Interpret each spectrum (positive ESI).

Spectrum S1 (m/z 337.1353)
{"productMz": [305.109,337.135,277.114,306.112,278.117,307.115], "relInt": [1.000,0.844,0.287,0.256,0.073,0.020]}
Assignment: Precursor loses CH4O to 305.109, C2H4O2 to 277.114. Tentative formulas, best first: C21H22O2P+ (67% of fragment height). Top candidate: [M+H]+ of C21H21O2P. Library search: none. Eluted at 3.2 min.

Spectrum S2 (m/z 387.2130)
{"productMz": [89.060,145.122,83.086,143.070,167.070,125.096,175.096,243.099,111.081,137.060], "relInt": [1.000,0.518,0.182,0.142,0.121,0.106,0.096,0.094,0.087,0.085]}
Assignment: Best ion formula, uncertain: C16H36O8P+. (p = 0.56). Eluted at 3.5 min.
Peaks:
- m/z 83.086 C6H11+
- m/z 89.060 C4H9O2+
- m/z 111.081 C7H11O+
- m/z 125.096 C8H13O+
- m/z 137.060 C8H9O2+
- m/z 143.070 C7H11O3+
- m/z 145.122 C8H17O2+
- m/z 167.070 C9H11O3+
- m/z 175.096 C8H15O4+
- m/z 243.099 C8H20O6P+ (C8H16O2 lost)
Candidates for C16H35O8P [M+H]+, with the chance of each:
- bis[2-(2-butoxyethoxy)ethyl] hydrogen phosphate, CCCCOCCOCCOP(=O)(O)OCCOCCOCCCC (0.38)
- not listed (0.62)

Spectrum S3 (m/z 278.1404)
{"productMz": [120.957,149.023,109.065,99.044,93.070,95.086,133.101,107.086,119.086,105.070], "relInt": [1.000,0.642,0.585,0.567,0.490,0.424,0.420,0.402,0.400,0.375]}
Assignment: Fragments with one fitting formula: 119.086 C9H11+, 109.065 C7H9O+, 107.086 C8H11+, 105.070 C8H9+, 99.044 C5H7O2+, 95.086 C7H11+, 93.070 C7H9+. No confident formula. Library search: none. Eluted at 3.4 min.

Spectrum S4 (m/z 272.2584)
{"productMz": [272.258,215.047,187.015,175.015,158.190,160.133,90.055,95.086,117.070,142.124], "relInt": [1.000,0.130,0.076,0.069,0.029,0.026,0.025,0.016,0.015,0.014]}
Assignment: Ion C16H34NO2+, likely [M]+ of C16H34NO2; structure open. Eluted at 3.5 min.

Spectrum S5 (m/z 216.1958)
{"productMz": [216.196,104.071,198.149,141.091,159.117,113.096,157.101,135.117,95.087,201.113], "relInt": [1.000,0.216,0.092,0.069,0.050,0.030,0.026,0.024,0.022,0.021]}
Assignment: Best ion formula, uncertain: C12H26NO2+. (p = 0.63). Eluted at 3.1 min.
Peaks:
- m/z 104.071 C4H10NO2+ (C8H16 lost)
- m/z 113.096 C7H13O+ (C5H13NO lost)
- m/z 135.117 C10H15+ (C2H11NO2 lost)
- m/z 216.196 C12H26NO2+ (precursor)

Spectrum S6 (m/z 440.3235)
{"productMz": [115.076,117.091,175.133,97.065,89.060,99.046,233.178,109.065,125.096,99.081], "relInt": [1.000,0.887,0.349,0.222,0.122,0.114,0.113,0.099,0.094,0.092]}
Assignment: Fragments with one fitting formula: 125.096 C8H13O+, 117.091 C6H13O2+, 115.076 C6H11O2+, 109.065 C7H9O+, 99.081 C6H11O+, 97.065 C6H9O+, 89.060 C4H9O2+. No confident formula. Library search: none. Eluted at 3.7 min.

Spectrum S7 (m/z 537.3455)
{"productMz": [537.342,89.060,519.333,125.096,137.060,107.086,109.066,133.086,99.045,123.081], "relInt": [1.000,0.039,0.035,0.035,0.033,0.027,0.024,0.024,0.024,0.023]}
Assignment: Fragments with one fitting formula: 125.096 C8H13O+, 123.081 C8H11O+, 107.086 C8H11+, 99.045 C5H7O2+, 89.060 C4H9O2+. Commonly read as 89.060 (polyethylene glycol unit), though other structures fit. No confident formula. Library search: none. Eluted at 3.8 min.

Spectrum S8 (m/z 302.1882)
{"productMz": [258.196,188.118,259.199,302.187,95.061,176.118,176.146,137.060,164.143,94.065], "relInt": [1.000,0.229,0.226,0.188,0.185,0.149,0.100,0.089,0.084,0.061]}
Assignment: Fragments with one fitting formula: 164.143 C11H18N+, 95.061 C5H7N2+, 94.065 C6H8N+. No confident formula. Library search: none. Eluted at 3.3 min.

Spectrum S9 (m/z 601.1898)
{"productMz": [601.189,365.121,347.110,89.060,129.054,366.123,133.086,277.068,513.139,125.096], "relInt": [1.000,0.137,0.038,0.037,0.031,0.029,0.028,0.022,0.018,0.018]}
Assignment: [M+Na]+ of C28H34O13; best candidate, uncertain: O=C(OCCOCCO)c1ccccc1C(=O)OCCOCCOC(=O)c1ccccc1C(=O)OCCOCCO. (p = 0.57). Eluted at 3.7 min.
Peaks:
- m/z 89.060 C4H9O2+
- m/z 125.096 C8H13O+
- m/z 129.054 C6H9O3+
- m/z 277.068 C12H14NaO6+
- m/z 347.110 C16H20NaO7+
- m/z 365.121 C16H22NaO8+
- m/z 601.189 C28H34NaO13+ (precursor)
Candidates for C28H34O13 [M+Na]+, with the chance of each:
- O=C(OCCOCCO)c1ccccc1C(=O)OCCOCCOC(=O)c1ccccc1C(=O)OCCOCCO (0.57)
- not listed (0.43)

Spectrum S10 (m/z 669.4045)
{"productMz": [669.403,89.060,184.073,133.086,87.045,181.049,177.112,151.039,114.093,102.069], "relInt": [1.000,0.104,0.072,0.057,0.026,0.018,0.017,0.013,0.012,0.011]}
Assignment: Fragments with one fitting formula: 89.060 C4H9O2+, 87.045 C4H7O2+. Commonly read as 89.060 (polyethylene glycol unit), though other structures fit. No confident formula. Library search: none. Eluted at 3.2 min.

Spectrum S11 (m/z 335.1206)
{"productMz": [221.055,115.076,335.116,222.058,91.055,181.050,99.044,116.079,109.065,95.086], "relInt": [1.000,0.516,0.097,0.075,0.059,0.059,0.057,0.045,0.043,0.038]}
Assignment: Best ion formula, uncertain: C12H25NaO7P+. (p = 0.74). Eluted at 3.1 min.
Peaks:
- m/z 91.055 C7H7+
- m/z 99.044 C5H7O2+
- m/z 109.065 C7H9O+
- m/z 115.076 C6H11O2+
- m/z 181.050 C9H9O4+ (C3H16NaO3P lost)
- m/z 221.055 C6H15NaO5P+ (C6H10O2 lost)

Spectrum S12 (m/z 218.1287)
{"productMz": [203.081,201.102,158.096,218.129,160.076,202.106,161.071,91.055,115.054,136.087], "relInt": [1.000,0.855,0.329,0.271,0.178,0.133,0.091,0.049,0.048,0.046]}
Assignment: Best ion formula, uncertain: C12H16N3O+. (p = 0.58). Eluted at 2.7 min.
Peaks:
- m/z 91.055 C7H7+ (C5H9N3O lost)
- m/z 115.054 C9H7+ (C3H9N3O lost)
- m/z 136.087 C7H10N3+ (C5H6O lost)
- m/z 158.096 C11H12N+ (CH4N2O lost)
- m/z 160.076 C10H10NO+ (C2H6N2 lost)
- m/z 161.071 C9H9N2O+ (C3H7N lost)
- m/z 201.102 C12H13N2O+ (NH3 lost)
- m/z 218.129 C12H16N3O+ (precursor)

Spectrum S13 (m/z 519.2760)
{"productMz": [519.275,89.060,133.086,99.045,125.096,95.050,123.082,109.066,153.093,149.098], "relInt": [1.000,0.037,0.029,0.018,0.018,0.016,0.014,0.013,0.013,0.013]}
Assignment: Best ion formula, uncertain: C23H44NaO11+. This ion alone may not settle the call. Eluted at 3.4 min.

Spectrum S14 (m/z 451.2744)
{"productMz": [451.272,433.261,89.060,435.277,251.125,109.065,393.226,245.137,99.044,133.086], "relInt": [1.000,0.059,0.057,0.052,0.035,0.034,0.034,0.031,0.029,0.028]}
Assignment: Fragments with one fitting formula: 109.065 C7H9O+, 99.044 C5H7O2+, 89.060 C4H9O2+. Commonly read as 89.060 (polyethylene glycol unit), though other structures fit. No confident formula. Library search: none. Eluted at 3.2 min.

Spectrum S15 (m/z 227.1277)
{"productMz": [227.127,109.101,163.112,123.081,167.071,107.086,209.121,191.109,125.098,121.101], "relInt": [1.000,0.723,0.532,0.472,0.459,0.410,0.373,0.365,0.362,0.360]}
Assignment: Ion C12H19O4+, likely [M+H]+ of C12H18O4; structure open. (p = 0.87). Eluted at 3.5 min.
Peaks:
- m/z 107.086 C8H11+ (C4H8O4 lost)
- m/z 109.101 C8H13+ (C4H6O4 lost)
- m/z 121.101 C9H13+ (C3H6O4 lost)
- m/z 123.081 C8H11O+ (C4H8O3 lost)
- m/z 163.112 C11H15O+ (CH2O2 + H2O lost)
- m/z 167.071 C9H11O3+ (C3H8O lost)
- m/z 227.127 C12H19O4+ (precursor)

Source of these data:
Species: Homo sapiens
MS platform: Q Exactive
Preparation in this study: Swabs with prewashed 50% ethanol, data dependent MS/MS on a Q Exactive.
Material: skin or object surface swab
Extract: 50% ethanol swab
Dataset: MS Group 4 Person 4.1 through 4.4
Accession: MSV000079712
